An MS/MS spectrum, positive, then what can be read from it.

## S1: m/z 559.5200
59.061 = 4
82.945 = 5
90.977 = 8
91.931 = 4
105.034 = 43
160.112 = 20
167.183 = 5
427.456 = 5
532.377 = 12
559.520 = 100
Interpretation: Tentative composition C34H68N2NaO2+. This ion alone may not settle the call. Elutes at 18.8 min.
Fragment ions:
  559.520 C34H68N2NaO2+ precursor
  160.112 C11H14N+
  105.034 C7H5O+
  59.061 C2H7N2+

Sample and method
Mass spectrometer: Q-Exactive plus
Preparation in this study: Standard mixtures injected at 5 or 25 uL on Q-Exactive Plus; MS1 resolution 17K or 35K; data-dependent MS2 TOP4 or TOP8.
Sample metadata: dose: concentration level 1; run type: standard; material: NIH standard mixture; method: MS1 resolution 17K, TOP8
Title: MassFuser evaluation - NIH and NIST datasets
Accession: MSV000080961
